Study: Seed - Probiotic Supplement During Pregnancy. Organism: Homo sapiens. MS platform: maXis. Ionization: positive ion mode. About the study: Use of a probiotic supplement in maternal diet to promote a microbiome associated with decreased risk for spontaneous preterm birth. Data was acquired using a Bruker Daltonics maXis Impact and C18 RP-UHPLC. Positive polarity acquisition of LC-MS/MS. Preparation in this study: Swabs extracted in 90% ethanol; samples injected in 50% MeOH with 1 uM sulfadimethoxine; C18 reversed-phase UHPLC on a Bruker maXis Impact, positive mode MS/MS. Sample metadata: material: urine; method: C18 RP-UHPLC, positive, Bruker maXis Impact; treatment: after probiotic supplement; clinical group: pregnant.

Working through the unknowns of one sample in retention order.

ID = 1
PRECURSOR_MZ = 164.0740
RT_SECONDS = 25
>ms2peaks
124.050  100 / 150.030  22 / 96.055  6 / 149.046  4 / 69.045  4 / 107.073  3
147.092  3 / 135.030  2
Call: Ion formula probably C6H14NO2S+. A better scan would help confirm this. Much of the strong signal is not assigned to this ion.

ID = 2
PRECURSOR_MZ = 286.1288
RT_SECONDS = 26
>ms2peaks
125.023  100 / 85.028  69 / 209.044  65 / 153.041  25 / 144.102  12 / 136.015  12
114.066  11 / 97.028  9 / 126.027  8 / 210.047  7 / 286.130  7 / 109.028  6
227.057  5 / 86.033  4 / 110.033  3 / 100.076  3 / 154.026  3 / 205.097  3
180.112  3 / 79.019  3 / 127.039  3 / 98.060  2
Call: Ion C13H20NO6+, likely [M+H]+ of C13H19NO6; structure open. Estimated probability 0.77.
Annotated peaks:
m/z 85.028 C4H5O2+
m/z 97.028 C5H5O2+ loss of C8H15NO4
m/z 109.028 C6H5O2+ loss of C7H15NO4
m/z 125.023 C6H5O3+ loss of C7H15NO3
m/z 136.015 C7H4O3+•
m/z 144.102 C7H14NO2+ loss of C6H6O4
m/z 209.044 C10H9O5+ loss of C3H11NO
m/z 286.130 C13H20NO6+ (precursor)
Chance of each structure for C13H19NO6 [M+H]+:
5-hydroxymethyl-2-furoylcarnitine, C[N+](C)(C)CC(CC(=O)[O-])OC(=O)c1ccc(CO)o1: 44%
C=C(C(=C)C(=O)OC(CC(=O)[O-])C[N+](C)(C)C)C(=O)O: 7%
C[N+](C)(C)CC(O)(CC(=O)[O-])C(=O)c1ccc(CO)o1: 7%
other: 42%

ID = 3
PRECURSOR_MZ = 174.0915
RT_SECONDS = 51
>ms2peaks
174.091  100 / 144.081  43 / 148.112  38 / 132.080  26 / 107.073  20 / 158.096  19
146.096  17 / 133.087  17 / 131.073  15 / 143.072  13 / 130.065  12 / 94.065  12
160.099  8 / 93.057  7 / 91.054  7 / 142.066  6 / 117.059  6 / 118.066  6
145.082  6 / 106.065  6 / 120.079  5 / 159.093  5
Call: Ion C11H12NO+, likely [M+H]+ of C11H11NO; structure open. Estimated probability 0.75.
Annotated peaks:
m/z 91.054 C7H7+ loss of C4H5NO
m/z 93.057 C6H7N+•
m/z 94.065 C6H8N+ loss of C5H4O
m/z 106.065 C7H8N+ loss of C4H4O
m/z 107.073 C7H9N+•
m/z 118.066 C8H8N+ loss of C3H4O
m/z 130.065 C9H8N+ loss of C2H4O
m/z 131.073 C9H9N+•
m/z 132.080 C9H10N+ loss of C2H2O
m/z 143.072 C10H9N+•
m/z 144.081 C10H10N+ loss of CH2O
m/z 146.096 C10H12N+ loss of CO
m/z 174.091 C11H12NO+ (precursor)

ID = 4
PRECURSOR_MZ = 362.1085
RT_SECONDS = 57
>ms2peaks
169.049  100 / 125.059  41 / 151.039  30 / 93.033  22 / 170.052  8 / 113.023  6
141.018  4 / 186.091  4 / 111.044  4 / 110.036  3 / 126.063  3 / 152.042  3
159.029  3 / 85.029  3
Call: [M+NH4]+ of C14H16O10; a weak lead is Vanillic acid 4-O-glucuronide, COc1cc(C(=O)O)ccc1OC1OC(C(=O)O)C(O)C(O)C1O or something close to it. Estimated probability 0.50.
Annotated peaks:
m/z 93.033 C6H5O+
m/z 113.023 C5H5O3+
m/z 125.059 C7H9O2+
m/z 141.018 C6H5O4+
m/z 151.039 C8H7O3+
m/z 169.049 C8H9O4+ loss of C6H11NO6
Chance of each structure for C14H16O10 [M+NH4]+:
Vanillic acid 4-O-glucuronide, COc1cc(C(=O)O)ccc1OC1OC(C(=O)O)C(O)C(O)C1O: 9%
Vanillic acid glucuronide, COc1cc(C(=O)OC2OC(C(=O)O)C(O)C(O)C2O)ccc1O: 8%
Isovanillic acid glucuronide, COc1ccc(C(=O)OC2OC(C(=O)O)C(O)C(O)C2O)cc1O: 3%
other: 80%

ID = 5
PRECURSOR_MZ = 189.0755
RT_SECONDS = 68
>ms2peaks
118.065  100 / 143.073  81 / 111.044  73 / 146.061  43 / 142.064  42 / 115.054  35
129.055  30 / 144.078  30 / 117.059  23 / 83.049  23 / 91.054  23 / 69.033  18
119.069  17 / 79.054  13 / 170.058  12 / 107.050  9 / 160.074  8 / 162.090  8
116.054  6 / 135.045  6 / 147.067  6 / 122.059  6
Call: Ion formula probably C8H13O5+. This ion alone may not settle the call.

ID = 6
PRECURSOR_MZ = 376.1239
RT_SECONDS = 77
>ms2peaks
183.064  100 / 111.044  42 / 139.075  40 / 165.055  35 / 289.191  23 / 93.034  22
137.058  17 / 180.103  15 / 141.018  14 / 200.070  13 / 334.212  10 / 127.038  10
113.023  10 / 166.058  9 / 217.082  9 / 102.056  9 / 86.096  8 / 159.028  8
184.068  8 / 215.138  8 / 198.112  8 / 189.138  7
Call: Ion C15H22NO10+, likely [M+NH4]+ of C15H18O10; structure open. Estimated probability 0.80.
Annotated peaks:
m/z 93.034 C6H5O+
m/z 111.044 C6H7O2+
m/z 113.023 C5H5O3+
m/z 127.038 C6H7O3+
m/z 139.075 C8H11O2+
m/z 141.018 C6H5O4+
m/z 159.028 C6H7O5+
m/z 165.055 C9H9O3+
m/z 198.112 C10H16NO3+ loss of C5H6O7
m/z 200.070 C12H10NO2+ loss of C3H12O8
Chance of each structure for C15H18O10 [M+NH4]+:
CC(C(=O)O)c1ccc(O)cc1OC1OC(C(=O)O)C(O)C(O)C1O: 15%
COc1cc(CC(=O)OC2OC(C(=O)O)C(O)C(O)C2O)ccc1O: 3%
other: 82%

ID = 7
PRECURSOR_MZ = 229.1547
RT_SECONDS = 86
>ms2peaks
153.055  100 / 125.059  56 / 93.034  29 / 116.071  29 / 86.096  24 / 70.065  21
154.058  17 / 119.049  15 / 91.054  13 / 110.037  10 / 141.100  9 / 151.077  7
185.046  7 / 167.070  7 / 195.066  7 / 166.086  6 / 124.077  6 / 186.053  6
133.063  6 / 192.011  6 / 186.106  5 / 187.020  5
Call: Ion C11H21N2O3+, likely [M+H]+ of C11H20N2O3; structure open. A better scan would help confirm this. Estimated probability 0.93.
Annotated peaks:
m/z 70.065 C4H8N+ loss of C7H13NO3
m/z 86.096 C5H12N+ loss of C6H9NO3
m/z 91.054 C7H7+ loss of C4H14N2O3
m/z 93.034 C6H5O+ loss of C5H16N2O2
m/z 110.037 C6H6O2+•
m/z 116.071 C5H10NO2+ loss of C6H11NO
m/z 119.049 C8H7O+ loss of C3H14N2O2
m/z 125.059 C7H9O2+ loss of C4H12N2O
m/z 166.086 C9H12NO2+ loss of C2H9NO

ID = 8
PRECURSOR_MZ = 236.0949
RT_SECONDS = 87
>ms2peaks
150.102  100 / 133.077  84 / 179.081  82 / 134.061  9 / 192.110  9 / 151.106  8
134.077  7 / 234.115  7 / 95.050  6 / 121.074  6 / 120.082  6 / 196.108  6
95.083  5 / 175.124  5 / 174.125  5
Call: Small ions: 150.102 C8H12N3+, 133.077 C8H9N2+.

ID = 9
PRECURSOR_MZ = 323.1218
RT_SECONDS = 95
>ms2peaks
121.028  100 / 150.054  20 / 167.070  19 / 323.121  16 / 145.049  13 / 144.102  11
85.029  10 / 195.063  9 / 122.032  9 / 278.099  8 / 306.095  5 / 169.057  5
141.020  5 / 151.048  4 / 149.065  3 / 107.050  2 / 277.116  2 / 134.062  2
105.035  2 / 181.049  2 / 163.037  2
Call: Small ions: 144.102 C7H14NO2+, 85.029 C4H5O2+. Formula candidates: C13H20N2NaO6+ 0.11.

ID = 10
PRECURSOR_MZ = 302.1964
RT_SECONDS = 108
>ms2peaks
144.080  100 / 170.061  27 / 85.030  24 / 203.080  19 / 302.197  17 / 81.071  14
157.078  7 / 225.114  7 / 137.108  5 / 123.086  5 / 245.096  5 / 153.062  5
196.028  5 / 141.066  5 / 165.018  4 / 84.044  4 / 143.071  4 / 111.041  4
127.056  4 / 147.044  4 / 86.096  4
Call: Ion C15H28NO5+, likely [M+H]+ of C15H27NO5; structure open. Class: Fatty Acyls. A better scan would help confirm this. Estimated probability 0.80.
Annotated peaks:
m/z 81.071 C6H9+
m/z 84.044 C4H6NO+
m/z 143.071 C7H11O3+ loss of C8H17NO2
m/z 144.080 C10H10N+ loss of C5H18O5
m/z 147.044 C9H7O2+ loss of C6H21NO3
m/z 302.197 C15H28NO5+ (precursor)

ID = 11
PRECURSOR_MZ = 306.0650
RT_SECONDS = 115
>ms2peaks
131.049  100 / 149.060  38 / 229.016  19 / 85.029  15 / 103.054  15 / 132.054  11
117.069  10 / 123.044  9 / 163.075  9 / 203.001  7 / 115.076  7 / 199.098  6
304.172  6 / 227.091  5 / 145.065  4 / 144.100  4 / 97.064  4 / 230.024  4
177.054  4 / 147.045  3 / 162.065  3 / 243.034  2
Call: Ion formula probably C11H16NO7S+. Estimated probability 0.70.
Annotated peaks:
m/z 85.029 C4H5O2+
m/z 103.054 C8H7+
m/z 115.076 C6H11O2+ loss of C5H5NO5S
m/z 117.069 C9H9+ loss of C2H7NO7S
m/z 123.044 C7H7O2+ loss of C4H9NO5S
m/z 131.049 C9H7O+ loss of C2H9NO6S
m/z 145.065 C10H9O+ loss of CH7NO6S
m/z 149.060 C9H9O2+ loss of C2H7NO5S
m/z 163.075 C10H11O2+ loss of CH5NO5S
m/z 203.001 C7H7O5S+ loss of C4H9NO2
m/z 227.091 C11H15O5+ loss of HNO2S
m/z 229.016 C9H9O5S+ loss of C2H7NO2
Chance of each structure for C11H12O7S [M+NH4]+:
O=C1CCC(Cc2ccc(O)c(OS(=O)(=O)O)c2)O1: 7%
O=C1CCC(Cc2ccc(OS(=O)(=O)O)c(O)c2)O1: 4%
other: 89%

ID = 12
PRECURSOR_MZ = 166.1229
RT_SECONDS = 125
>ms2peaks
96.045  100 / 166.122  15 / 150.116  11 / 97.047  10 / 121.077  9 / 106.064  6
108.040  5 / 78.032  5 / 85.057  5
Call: Small ions: 121.077 C7H9N2+, 96.045 C5H6NO+. Formula candidates: C10H16NO+ 0.42.

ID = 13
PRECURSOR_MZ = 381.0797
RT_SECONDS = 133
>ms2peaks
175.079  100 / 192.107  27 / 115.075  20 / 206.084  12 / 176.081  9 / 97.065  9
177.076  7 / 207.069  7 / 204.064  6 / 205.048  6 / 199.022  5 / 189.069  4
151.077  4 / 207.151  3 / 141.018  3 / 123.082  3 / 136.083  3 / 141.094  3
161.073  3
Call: The ion is C15H18NaO10+. This ion alone may not settle the call. Much of the strong signal is not assigned to this ion.

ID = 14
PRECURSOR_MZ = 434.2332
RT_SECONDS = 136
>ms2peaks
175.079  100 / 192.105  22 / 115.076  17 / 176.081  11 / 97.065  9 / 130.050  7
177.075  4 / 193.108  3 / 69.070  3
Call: Small ions: 130.050 C5H8NO3+, 115.076 C6H11O2+, 97.065 C6H9O+.

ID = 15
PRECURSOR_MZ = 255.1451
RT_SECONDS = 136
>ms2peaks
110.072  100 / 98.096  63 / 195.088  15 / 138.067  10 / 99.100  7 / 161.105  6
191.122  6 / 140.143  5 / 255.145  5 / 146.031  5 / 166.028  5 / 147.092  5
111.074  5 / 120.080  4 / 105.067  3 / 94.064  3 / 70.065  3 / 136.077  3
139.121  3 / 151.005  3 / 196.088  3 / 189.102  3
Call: Ion C11H19N4O3+, likely [M+H]+ of C11H18N4O3; structure open. Estimated probability 0.82.
Annotated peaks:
m/z 98.096 C6H12N+ loss of C5H7N3O3
m/z 110.072 C5H8N3+ loss of C6H11NO3
m/z 138.067 C6H8N3O+ loss of C5H11NO2
m/z 140.143 C9H18N+ loss of C2HN3O3
m/z 147.092 C9H11N2+ loss of C2H8N2O3
m/z 195.088 C8H11N4O2+ loss of C3H8O
m/z 255.145 C11H19N4O3+ (precursor)

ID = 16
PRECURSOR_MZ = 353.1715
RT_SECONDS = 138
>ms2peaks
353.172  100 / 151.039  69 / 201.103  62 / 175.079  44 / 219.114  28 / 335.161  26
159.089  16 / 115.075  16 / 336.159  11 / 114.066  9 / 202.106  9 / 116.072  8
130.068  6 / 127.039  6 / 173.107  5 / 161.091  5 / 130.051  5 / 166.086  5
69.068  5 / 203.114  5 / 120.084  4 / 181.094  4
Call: Ion C17H25N2O6+, likely [M+H]+ of C17H24N2O6; structure open. A better scan would help confirm this. Estimated probability 0.84.
Annotated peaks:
m/z 115.075 C6H11O2+
m/z 127.039 C6H7O3+
m/z 130.051 C5H8NO3+
m/z 151.039 C8H7O3+
m/z 166.086 C9H12NO2+ loss of C8H13NO4
m/z 173.107 C11H13N2+ loss of C6H12O6
m/z 201.103 C12H13N2O+ loss of C5H12O5
m/z 219.114 C12H15N2O2+ loss of C5H10O4
m/z 335.161 C17H23N2O5+ loss of H2O
m/z 353.172 C17H25N2O6+ (precursor)

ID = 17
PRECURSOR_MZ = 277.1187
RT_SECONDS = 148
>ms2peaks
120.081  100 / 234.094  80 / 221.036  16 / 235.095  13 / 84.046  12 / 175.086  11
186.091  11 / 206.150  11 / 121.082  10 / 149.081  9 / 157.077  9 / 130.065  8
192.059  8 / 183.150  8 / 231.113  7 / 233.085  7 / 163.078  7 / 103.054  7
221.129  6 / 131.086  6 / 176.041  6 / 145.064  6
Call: Ion C14H17N2O4+, likely [M+H]+ of C14H16N2O4; structure open.

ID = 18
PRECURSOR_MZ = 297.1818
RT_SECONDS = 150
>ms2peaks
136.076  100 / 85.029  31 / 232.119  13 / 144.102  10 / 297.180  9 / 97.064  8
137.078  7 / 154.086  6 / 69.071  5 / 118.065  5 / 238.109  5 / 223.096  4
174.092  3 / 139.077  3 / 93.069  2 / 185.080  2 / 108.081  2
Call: Small ions: 154.086 C8H12NO2+, 144.102 C7H14NO2+, 136.076 C8H10NO+, 118.065 C8H8N+, 85.029 C4H5O2+, 69.071 C5H9+. Formula candidates: C15H25N2O4+ 0.15.

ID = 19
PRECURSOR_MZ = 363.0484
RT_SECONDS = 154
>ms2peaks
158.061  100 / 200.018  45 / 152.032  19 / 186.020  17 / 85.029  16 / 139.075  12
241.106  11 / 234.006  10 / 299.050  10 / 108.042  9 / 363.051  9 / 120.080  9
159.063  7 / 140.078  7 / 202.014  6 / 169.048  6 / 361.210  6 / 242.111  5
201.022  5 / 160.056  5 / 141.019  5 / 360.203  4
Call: Likely Thujan-3-ol, CC(=O)NC(CSC(S)=NCCCC[S+](C)[O-])C(=O)O (C11H20N2O4S3, [M+Na]+). Class: Carboxylic acids and derivatives. Estimated probability 0.71.
Annotated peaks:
m/z 85.029 C4H5O2+
m/z 108.042 C4H7NNaO+
m/z 120.080 C8H10N+
m/z 139.075 C8H11O2+
m/z 158.061 C5H13NNaOS+
m/z 169.048 C6H10NaO4+ loss of C5H10N2S3
m/z 186.020 C5H9NNaO3S+ loss of C6H11NOS2
m/z 200.018 C6H11NNaOS2+ loss of C5H9NO3S
m/z 202.014 C5H9NNaO4S+ loss of C6H11NS2
m/z 299.050 C10H16N2NaO3S2+ loss of CH4OS
m/z 363.051 C11H20N2NaO4S3+ (precursor)
Chance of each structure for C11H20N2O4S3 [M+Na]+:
Thujan-3-ol, CC(=O)NC(CSC(S)=NCCCC[S+](C)[O-])C(=O)O: 71%
other: 29%

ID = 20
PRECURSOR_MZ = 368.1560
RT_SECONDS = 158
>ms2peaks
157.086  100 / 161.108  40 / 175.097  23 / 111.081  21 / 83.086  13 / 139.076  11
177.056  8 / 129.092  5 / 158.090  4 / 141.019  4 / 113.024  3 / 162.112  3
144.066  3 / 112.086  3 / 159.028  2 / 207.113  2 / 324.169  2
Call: Ion C14H26NO10+, likely [M+NH4]+ of C14H22O10; structure open. Estimated probability 0.81.
Annotated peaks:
m/z 83.086 C6H11+
m/z 111.081 C7H11O+
m/z 129.092 C7H13O2+
m/z 139.076 C8H11O2+
m/z 157.086 C8H13O3+
m/z 175.097 C8H15O4+ loss of C6H11NO6

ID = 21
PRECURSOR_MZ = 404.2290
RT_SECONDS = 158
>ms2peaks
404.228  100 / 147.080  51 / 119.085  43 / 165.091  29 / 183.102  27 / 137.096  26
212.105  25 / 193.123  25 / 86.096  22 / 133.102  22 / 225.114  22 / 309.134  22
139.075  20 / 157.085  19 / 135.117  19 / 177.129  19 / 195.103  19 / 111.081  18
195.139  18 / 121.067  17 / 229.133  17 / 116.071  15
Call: Small ions: 165.091 C10H13O2+, 135.117 C10H15+, 133.102 C10H13+, 119.085 C9H11+, 111.081 C7H11O+, 86.096 C5H12N+.

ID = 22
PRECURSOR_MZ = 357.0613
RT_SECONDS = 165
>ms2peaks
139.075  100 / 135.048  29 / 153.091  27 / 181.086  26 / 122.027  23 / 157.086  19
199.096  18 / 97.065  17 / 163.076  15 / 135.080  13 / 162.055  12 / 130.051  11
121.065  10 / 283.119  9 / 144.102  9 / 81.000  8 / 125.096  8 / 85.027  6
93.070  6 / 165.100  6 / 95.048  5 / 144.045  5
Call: Small ions: 125.096 C8H13O+, 121.065 C8H9O+, 97.065 C6H9O+, 93.070 C7H9+.
